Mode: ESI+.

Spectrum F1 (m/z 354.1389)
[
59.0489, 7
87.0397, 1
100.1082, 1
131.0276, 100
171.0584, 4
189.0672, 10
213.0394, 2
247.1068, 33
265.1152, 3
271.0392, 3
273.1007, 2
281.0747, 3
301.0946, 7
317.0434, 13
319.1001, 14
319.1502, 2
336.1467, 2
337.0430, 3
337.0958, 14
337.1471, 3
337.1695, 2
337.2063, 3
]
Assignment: Losses from the precursor: H2O + NH3 to 319.1001. Fragments with one fitting formula: 59.0489 C3H7O+. No formula scored well. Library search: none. Elutes at 20 s.

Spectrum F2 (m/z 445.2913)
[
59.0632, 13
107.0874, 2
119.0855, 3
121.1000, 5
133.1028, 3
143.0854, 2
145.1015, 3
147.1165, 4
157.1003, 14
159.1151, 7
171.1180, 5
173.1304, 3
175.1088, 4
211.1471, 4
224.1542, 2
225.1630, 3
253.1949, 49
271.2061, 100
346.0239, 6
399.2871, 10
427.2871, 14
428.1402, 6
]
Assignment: Losses from the precursor: CH2O2 to 399.2871. Ranked ion formulas (unconfirmed): C22H41N2O7+, score 0.50. Top candidate: [M+H]+ of C22H40N2O7. If C22H41N2O7+: main product ions: 399.2871 C21H39N2O5+, 271.2061 C19H27O+, 253.1949 C19H25+, 171.1180 C13H15+, 157.1003 C12H13+, 147.1165 C11H15+, 121.1000 C9H13+. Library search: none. Elutes at 40 s.

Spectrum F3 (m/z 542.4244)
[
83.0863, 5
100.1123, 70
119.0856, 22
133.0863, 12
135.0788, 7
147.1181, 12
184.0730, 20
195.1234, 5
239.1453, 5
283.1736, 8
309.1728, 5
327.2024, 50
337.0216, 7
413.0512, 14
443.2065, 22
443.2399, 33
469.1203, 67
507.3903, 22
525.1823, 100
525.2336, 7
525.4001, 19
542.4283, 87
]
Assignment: Losses from the precursor: NH3 to 525.4001. Fragments with one fitting formula: 133.0863 C6H13O3+, 119.0856 C9H11+, 100.1123 C6H14N+, 83.0863 C6H11+. No formula scored well. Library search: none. Elutes at 48 s.

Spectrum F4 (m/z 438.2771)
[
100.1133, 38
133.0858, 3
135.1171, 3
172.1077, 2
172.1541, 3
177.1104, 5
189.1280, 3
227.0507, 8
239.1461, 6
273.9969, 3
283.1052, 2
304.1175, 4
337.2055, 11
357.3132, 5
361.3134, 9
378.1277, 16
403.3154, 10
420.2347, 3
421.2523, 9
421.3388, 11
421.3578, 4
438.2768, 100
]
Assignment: Losses from the precursor: NH3 to 421.2523. Fragments with one fitting formula: 135.1171 C10H15+. No formula scored well. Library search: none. Elutes at 66 s.

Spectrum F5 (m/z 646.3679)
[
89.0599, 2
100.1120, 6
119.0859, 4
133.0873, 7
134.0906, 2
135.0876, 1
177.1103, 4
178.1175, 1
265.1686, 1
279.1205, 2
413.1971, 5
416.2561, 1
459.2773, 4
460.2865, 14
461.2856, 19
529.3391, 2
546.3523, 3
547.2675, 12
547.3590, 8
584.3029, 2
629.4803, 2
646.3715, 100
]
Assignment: Fragments with one fitting formula: 119.0859 C9H11+, 100.1120 C6H14N+, 89.0599 C4H9O2+. No formula scored well. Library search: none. Elutes at 94 s.

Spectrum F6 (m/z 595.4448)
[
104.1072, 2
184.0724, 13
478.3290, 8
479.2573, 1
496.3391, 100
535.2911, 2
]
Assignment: Ranked ion formulas (unconfirmed): C30H64N2O7P+, score 0.12. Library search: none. Elutes at 96 s.

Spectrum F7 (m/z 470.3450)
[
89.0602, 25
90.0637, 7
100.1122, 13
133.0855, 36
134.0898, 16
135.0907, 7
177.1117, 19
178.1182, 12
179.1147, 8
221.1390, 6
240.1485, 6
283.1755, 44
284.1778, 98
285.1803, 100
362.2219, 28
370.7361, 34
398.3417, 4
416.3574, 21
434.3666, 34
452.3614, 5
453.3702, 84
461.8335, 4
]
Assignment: Losses from the precursor: HCl to 434.3666. Fragments with one fitting formula: 100.1122 C6H14N+, 89.0602 C4H9O2+. No formula scored well. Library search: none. Elutes at 101 s.

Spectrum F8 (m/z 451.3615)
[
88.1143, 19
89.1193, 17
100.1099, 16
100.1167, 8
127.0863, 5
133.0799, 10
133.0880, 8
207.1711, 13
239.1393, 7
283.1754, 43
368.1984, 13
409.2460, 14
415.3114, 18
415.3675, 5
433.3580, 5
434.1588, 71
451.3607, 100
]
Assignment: Best ion formula, uncertain: C24H51O7+. This ion alone may not settle the call. Elutes at 103 s.

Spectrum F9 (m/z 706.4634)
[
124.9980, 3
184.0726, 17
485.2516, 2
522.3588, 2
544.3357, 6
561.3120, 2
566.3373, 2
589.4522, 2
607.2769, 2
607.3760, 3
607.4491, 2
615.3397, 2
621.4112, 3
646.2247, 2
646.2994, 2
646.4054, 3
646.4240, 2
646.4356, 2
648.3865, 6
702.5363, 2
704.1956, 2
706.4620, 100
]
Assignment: Likely formula C36H68NO10P ([M+H]+, ion C36H69NO10P+). Class: Glycerophospholipids. Elutes at 107 s.
Peak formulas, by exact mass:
- m/z 184.0726 C5H15NO4P+
- m/z 485.2516 C21H42O10P+
- m/z 522.3588 C26H53NO7P+ (C10H16O3 lost)
- m/z 607.3760 C34H56O7P+ (C2H13NO3 lost)
- m/z 621.4112 C32H62O9P+ (C4H7NO lost)
- m/z 646.4054 C33H61NO9P+ (C3H8O lost)
- m/z 646.4240 C34H63O9P+•
- m/z 648.3865 C32H59NO10P+ (C4H10 lost)
- m/z 706.4620 C36H69NO10P+ (precursor)

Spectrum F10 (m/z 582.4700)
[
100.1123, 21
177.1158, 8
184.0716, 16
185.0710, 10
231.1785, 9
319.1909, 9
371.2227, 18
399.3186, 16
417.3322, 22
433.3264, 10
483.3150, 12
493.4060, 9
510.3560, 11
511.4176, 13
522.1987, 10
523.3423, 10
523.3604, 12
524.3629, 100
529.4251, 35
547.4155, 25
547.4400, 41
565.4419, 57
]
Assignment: Losses from the precursor: NH3 to 565.4419. Fragments with one fitting formula: 100.1123 C6H14N+. No formula scored well. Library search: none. Elutes at 114 s.

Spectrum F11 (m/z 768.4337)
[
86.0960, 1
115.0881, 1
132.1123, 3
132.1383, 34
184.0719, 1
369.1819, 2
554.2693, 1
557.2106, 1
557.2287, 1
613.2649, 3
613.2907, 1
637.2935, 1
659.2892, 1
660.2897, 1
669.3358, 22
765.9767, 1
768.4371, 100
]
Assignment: Fragments with one fitting formula: 132.1383 C7H18NO+, 132.1123 C5H14N3O+. No formula scored well. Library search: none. Elutes at 158 s.

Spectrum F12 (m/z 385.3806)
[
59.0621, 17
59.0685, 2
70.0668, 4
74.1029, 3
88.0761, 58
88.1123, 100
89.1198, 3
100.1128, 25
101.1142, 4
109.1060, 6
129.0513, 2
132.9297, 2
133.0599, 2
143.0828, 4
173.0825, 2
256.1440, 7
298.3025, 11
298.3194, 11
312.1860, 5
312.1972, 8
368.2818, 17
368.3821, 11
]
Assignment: Fragments with one fitting formula: 100.1128 C6H14N+, 88.1123 C5H14N+, 88.0761 C4H10NO+. Ranked ion formulas (unconfirmed): C23H49N2O2+, score 0.12. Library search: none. Elutes at 219 s.

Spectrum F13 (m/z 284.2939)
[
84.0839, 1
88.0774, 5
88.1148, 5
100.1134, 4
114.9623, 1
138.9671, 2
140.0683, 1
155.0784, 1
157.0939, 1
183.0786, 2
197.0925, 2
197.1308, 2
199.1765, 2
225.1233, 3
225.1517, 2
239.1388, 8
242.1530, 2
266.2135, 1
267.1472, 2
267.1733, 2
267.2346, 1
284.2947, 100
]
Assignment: Best ion formula, uncertain: C18H38NO+. Elutes at 227 s.

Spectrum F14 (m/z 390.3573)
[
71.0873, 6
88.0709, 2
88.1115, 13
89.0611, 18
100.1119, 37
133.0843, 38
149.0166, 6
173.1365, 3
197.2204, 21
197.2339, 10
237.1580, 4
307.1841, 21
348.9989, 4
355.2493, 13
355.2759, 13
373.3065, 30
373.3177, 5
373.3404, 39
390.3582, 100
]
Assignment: Fragments with one fitting formula: 100.1119 C6H14N+, 88.1115 C5H14N+. No formula scored well. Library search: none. Elutes at 239 s.

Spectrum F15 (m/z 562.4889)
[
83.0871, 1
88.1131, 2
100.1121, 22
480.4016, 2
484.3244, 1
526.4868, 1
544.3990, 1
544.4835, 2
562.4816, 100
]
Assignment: Fragments with one fitting formula: 100.1121 C6H14N+, 88.1131 C5H14N+. No formula scored well. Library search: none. Elutes at 291 s.

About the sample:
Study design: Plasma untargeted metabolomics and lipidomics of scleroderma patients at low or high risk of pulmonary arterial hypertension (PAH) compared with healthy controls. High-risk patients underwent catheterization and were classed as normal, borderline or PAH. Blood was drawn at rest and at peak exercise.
This injection: run type: pooled QC; method: reversed-phase LC-MS, positive mode, QTOF
Title: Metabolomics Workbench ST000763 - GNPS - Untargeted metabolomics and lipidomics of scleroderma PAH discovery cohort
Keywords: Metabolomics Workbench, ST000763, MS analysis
